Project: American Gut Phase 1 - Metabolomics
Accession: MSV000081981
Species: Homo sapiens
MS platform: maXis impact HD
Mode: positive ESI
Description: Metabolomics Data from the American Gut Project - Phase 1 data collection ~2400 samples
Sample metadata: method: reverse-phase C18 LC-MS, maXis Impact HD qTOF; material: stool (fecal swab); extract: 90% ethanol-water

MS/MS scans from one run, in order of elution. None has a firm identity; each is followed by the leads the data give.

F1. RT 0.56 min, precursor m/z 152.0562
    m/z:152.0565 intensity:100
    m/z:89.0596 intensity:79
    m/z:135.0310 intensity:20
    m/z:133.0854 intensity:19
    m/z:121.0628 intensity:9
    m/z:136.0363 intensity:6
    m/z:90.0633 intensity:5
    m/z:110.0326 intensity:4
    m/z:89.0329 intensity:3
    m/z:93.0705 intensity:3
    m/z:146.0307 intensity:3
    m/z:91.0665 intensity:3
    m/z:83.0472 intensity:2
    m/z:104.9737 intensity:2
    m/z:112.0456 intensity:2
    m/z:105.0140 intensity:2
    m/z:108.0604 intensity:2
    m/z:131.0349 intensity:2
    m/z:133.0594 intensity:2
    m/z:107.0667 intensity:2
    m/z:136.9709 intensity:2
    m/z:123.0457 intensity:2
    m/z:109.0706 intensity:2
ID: The ion is C5H6N5O+.

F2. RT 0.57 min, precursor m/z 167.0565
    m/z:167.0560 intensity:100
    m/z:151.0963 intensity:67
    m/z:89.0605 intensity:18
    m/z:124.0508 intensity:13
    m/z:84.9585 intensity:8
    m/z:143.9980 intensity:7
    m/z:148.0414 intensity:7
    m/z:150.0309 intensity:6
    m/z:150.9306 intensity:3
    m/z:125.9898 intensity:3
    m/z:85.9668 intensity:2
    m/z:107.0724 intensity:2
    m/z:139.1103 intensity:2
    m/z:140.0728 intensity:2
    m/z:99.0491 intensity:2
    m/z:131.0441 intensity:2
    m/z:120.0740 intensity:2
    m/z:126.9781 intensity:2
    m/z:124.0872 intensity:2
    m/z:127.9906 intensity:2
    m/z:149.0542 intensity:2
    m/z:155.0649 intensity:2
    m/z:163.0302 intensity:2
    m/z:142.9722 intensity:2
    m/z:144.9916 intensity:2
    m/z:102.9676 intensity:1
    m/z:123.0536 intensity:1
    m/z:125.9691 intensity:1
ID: Likely formula C6H6N4O2 ([M+H]+, ion C6H7N4O2+).

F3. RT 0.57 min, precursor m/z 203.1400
    m/z:86.0965 intensity:100 ann:C5H12N+
    m/z:203.1390 intensity:53 ann:C9H19N2O3+ precursor
    m/z:130.0490 intensity:17 ann:C5H8NO3+ loss of C4H11N
    m/z:158.1170 intensity:15 ann:C8H16NO2+ loss of CH3NO
    m/z:186.0767 intensity:11
    m/z:81.0335 intensity:10 ann:C5H5O+
    m/z:144.0646 intensity:8 ann:C6H10NO3+ loss of C3H9N
    m/z:188.1265 intensity:7
    m/z:193.1133 intensity:6
    m/z:200.0525 intensity:5
    m/z:147.0095 intensity:5
    m/z:84.0443 intensity:5 ann:C4H6NO+
    m/z:156.1096 intensity:5
    m/z:156.0819 intensity:5
    m/z:158.0950 intensity:5
    m/z:195.0335 intensity:5
    m/z:84.0791 intensity:4
    m/z:129.1006 intensity:4
    m/z:156.1378 intensity:4
    m/z:113.0385 intensity:4
    m/z:175.1014 intensity:4
    m/z:184.1334 intensity:4
    m/z:115.0032 intensity:4
    m/z:160.9666 intensity:3
    m/z:185.0708 intensity:3
    m/z:102.0553 intensity:3
    m/z:144.0985 intensity:3
    m/z:125.0334 intensity:3
ID: Likely formula C9H18N2O3 ([M+H]+, ion C9H19N2O3+). Class: Carboxylic acids and derivatives. A better scan would help confirm this. Estimated probability 0.79.

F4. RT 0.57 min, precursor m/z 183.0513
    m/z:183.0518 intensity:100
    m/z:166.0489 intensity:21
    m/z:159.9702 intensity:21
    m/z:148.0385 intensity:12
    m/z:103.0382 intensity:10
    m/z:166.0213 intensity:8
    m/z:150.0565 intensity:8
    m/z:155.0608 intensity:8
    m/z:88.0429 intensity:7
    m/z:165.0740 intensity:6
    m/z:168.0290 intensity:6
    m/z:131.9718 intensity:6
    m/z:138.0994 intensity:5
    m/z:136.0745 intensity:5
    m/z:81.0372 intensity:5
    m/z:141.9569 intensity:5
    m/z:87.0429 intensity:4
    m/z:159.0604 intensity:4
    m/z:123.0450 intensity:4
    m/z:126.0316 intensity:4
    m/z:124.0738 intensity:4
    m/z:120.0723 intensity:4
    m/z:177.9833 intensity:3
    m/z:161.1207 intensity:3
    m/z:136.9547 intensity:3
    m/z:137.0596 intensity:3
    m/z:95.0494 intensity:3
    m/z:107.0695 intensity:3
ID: Likely formula C6H6N4O3 ([M+H]+, ion C6H7N4O3+).

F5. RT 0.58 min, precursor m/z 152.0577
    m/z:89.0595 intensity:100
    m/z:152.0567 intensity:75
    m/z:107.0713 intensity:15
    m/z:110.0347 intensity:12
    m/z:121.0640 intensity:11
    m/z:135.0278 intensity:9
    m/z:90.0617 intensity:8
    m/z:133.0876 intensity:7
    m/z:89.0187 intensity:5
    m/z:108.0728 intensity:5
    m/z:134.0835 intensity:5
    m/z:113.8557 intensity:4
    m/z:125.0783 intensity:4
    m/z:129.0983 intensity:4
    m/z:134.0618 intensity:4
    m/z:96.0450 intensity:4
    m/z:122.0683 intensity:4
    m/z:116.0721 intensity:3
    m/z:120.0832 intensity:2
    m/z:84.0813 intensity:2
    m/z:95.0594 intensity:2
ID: The ion is C5H6N5O+. A better scan would help confirm this. Some main peaks are unassigned, so the spectrum may be mixed.

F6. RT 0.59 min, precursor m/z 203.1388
    m/z:86.0961 intensity:100 ann:C5H12N+
    m/z:203.1366 intensity:35 ann:C9H19N2O3+ precursor
    m/z:130.0499 intensity:7 ann:C5H8NO3+ loss of C4H11N
    m/z:144.0673 intensity:7
    m/z:148.0550 intensity:6
    m/z:116.0684 intensity:4
    m/z:187.1006 intensity:4
    m/z:108.0426 intensity:4
    m/z:193.1196 intensity:3
    m/z:159.0638 intensity:3
    m/z:134.9727 intensity:3
    m/z:158.0961 intensity:3
    m/z:137.9480 intensity:3
    m/z:157.1189 intensity:3
    m/z:110.0716 intensity:2
    m/z:117.0416 intensity:2
    m/z:156.0628 intensity:2
    m/z:167.0348 intensity:2
    m/z:132.9576 intensity:2
    m/z:160.0862 intensity:2
    m/z:184.0897 intensity:2
    m/z:115.0057 intensity:2
    m/z:184.1319 intensity:1
ID: Likely formula C9H18N2O3 ([M+H]+, ion C9H19N2O3+). Class: Carboxylic acids and derivatives. A better scan would help confirm this. Estimated probability 0.91.

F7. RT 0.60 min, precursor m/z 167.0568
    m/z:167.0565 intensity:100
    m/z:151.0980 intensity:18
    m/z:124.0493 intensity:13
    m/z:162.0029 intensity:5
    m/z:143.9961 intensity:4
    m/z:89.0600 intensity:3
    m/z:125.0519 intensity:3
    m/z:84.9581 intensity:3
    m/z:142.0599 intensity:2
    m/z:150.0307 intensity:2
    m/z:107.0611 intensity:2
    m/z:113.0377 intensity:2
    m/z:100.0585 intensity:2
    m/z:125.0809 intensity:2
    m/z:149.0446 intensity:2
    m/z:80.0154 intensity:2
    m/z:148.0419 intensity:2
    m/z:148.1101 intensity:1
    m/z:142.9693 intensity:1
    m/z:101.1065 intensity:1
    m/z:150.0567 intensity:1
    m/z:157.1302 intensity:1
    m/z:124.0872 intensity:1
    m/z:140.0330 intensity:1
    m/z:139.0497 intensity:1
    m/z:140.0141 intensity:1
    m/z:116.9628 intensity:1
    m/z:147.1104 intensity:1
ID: The ion is C6H7N4O2+. A better scan would help confirm this.

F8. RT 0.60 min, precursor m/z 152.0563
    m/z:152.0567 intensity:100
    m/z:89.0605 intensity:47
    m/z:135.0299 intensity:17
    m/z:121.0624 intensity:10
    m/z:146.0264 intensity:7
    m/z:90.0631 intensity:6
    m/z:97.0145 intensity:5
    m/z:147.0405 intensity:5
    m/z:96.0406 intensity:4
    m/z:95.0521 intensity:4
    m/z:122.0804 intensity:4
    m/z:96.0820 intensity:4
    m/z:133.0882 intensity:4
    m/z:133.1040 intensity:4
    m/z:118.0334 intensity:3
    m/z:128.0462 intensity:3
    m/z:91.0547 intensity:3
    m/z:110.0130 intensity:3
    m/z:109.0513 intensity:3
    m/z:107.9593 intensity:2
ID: The ion is C5H6N5O+.

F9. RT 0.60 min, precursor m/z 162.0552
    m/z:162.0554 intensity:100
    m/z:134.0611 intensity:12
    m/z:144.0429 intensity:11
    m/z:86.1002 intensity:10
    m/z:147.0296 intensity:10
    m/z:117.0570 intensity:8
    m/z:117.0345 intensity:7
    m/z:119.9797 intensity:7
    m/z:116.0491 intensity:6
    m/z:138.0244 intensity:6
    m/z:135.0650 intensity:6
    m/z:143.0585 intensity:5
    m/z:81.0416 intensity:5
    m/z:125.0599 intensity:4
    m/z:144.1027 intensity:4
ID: Likely formula C9H7NO2 ([M+H]+, ion C9H8NO2+).

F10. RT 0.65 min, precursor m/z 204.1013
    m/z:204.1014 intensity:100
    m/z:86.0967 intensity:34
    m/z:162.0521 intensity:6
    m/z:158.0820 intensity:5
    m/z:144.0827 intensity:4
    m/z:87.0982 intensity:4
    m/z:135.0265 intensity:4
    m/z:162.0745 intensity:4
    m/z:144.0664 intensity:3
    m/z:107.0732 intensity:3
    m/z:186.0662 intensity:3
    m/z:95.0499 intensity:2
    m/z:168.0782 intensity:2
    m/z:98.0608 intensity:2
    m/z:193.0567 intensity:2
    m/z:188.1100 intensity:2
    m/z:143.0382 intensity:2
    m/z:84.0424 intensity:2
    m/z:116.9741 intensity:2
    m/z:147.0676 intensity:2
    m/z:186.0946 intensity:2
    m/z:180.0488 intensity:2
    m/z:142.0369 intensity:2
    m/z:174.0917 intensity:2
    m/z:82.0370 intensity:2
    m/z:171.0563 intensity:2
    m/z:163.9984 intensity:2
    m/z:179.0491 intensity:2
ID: Ion formula probably C12H14NO2+.

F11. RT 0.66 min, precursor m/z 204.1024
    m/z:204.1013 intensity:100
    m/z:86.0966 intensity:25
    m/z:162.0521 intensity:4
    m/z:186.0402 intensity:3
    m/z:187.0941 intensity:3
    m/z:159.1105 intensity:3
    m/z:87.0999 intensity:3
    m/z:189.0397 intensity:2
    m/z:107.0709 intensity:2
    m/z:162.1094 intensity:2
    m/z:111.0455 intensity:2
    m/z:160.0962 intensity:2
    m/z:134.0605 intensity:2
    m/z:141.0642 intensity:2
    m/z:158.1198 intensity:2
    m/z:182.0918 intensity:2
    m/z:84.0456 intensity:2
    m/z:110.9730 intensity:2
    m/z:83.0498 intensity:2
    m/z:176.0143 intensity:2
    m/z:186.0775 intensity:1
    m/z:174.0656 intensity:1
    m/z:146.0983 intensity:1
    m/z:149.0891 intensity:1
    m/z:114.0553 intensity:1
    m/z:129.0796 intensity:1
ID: Ion formula probably C12H14NO2+. A better scan would help confirm this.

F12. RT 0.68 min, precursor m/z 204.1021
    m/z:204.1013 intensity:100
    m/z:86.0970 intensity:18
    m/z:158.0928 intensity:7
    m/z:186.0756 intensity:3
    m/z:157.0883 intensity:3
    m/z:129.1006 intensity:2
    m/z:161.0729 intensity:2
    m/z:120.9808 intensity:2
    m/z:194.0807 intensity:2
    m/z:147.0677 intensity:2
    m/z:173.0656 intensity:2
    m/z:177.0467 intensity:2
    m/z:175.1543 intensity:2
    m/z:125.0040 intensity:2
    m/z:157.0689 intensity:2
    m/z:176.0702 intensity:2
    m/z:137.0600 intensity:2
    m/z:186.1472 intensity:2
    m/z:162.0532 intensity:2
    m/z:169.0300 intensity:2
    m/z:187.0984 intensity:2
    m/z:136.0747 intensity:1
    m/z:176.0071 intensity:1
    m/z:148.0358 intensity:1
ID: Ion formula probably C12H14NO2+.

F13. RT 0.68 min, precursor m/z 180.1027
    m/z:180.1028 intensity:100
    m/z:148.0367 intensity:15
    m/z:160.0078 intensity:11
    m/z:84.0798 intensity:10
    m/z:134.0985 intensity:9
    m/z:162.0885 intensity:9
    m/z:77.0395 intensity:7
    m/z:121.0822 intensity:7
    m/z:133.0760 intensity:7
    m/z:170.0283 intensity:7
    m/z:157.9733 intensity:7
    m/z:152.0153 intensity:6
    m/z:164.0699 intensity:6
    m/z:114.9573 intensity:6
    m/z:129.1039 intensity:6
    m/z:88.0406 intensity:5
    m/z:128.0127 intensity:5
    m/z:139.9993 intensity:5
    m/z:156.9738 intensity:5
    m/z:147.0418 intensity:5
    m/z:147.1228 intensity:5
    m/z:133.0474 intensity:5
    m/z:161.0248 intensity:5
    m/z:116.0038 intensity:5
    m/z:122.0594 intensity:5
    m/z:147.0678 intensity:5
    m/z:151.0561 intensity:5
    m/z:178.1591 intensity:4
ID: Ion formula probably C10H14NO2+. A better scan would help confirm this.

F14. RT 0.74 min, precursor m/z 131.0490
    m/z:103.0543 intensity:100 ann:C8H7+ loss of CO
    m/z:131.0514 intensity:41
    m/z:86.0969 intensity:7
    m/z:119.0334 intensity:7
    m/z:90.0918 intensity:5
    m/z:104.9472 intensity:5
ID: Likely formula C9H6O ([M+H]+, ion C9H7O+). Estimated probability 0.89.
Candidates, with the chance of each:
  Cinnamic acid, O=C(O)C=Cc1ccccc1 as [M+H-H2O]+ (19%)
  2H-cyclopropa[g][1]benzofuran, C1=c2ccc3c(c21)OCC=3 as [M+H]+ (3%)
  other (78%)

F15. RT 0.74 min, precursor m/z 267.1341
    m/z:120.0810 intensity:100 ann:C8H10N+
    m/z:249.1253 intensity:16
    m/z:267.1363 intensity:16 ann:C13H19N2O4+ precursor
    m/z:152.0815 intensity:9
    m/z:222.0753 intensity:8 ann:C11H12NO4+ loss of C2H7N
    m/z:167.0868 intensity:8
    m/z:207.0650 intensity:8 ann:C11H11O4+ loss of C2H8N2
    m/z:121.0851 intensity:7
    m/z:247.9774 intensity:6
    m/z:248.1165 intensity:6
    m/z:130.0844 intensity:6
    m/z:180.0908 intensity:6
    m/z:175.1137 intensity:5
    m/z:97.0641 intensity:5 ann:C6H9O+
    m/z:176.0166 intensity:5
    m/z:203.0929 intensity:5
    m/z:85.0459 intensity:5
    m/z:103.0541 intensity:5 ann:C8H7+
    m/z:167.0133 intensity:5
    m/z:137.0639 intensity:4
    m/z:164.0754 intensity:4
    m/z:178.0699 intensity:4
    m/z:102.0542 intensity:4 ann:C4H8NO2+
    m/z:175.9868 intensity:4
    m/z:182.0839 intensity:4
    m/z:201.0648 intensity:4 ann:C11H9N2O2+ loss of C2H10O2
    m/z:251.1737 intensity:4
    m/z:172.0947 intensity:4
ID: Ion formula probably C13H19N2O4+. Estimated probability 0.59.

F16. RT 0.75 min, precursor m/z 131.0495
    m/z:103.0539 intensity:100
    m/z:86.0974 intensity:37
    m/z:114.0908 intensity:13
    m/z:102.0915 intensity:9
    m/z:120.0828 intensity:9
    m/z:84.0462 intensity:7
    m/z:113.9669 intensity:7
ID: Mass differences fit CO to 103.0539. By mass alone: 103.0539 C8H7+.

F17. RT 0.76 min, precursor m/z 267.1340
    m/z:120.0804 intensity:100 ann:C8H10N+
    m/z:267.1346 intensity:30 ann:C13H19N2O4+ precursor
    m/z:121.0820 intensity:13
    m/z:86.0601 intensity:9 ann:C4H8NO+
    m/z:167.0912 intensity:8
    m/z:208.0343 intensity:8
    m/z:180.0993 intensity:6
    m/z:77.0378 intensity:6 ann:C6H5+
    m/z:132.0829 intensity:6
    m/z:204.1023 intensity:6 ann:C12H14NO2+ loss of CH5NO2
    m/z:179.0736 intensity:5
    m/z:196.0820 intensity:5
    m/z:255.0917 intensity:5
    m/z:212.0833 intensity:5
    m/z:161.0642 intensity:5
    m/z:180.9429 intensity:5
    m/z:210.0276 intensity:5
    m/z:217.9890 intensity:5
    m/z:112.0847 intensity:4
    m/z:110.0719 intensity:4
    m/z:228.0680 intensity:4
    m/z:229.0445 intensity:4
    m/z:147.0531 intensity:4
    m/z:203.1061 intensity:4
    m/z:207.0341 intensity:4
    m/z:251.1529 intensity:4
    m/z:157.1250 intensity:4
    m/z:163.0501 intensity:4
ID: Ion formula probably C13H19N2O4+. Class: Carboxylic acids and derivatives. Estimated probability 0.69.

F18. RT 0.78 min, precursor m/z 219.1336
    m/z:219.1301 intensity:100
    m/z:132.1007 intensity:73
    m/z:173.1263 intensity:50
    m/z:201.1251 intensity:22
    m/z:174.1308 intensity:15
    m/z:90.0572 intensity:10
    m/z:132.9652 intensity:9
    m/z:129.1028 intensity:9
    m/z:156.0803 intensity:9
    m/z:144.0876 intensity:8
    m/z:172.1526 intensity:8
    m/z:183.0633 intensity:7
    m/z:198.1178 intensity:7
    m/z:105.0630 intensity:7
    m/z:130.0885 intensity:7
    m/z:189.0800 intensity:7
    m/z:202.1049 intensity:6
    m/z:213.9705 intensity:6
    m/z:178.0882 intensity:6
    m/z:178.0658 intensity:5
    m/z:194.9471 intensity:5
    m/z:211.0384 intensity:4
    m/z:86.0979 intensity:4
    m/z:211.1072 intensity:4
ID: By mass alone: 129.1028 C6H13N2O+.

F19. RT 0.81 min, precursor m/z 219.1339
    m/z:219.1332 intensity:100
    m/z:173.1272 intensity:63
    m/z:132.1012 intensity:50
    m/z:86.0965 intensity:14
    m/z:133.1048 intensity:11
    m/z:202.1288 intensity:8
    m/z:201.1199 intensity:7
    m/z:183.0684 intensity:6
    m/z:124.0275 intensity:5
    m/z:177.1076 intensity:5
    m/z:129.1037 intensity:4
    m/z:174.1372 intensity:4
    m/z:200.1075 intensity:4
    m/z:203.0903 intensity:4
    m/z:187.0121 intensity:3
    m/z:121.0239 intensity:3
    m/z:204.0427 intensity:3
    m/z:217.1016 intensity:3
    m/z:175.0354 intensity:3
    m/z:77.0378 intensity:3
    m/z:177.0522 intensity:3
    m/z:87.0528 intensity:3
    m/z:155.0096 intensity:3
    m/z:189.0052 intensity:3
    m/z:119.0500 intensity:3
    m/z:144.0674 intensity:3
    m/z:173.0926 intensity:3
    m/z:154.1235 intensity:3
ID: The ion is C9H19N2O4+. A better scan would help confirm this.
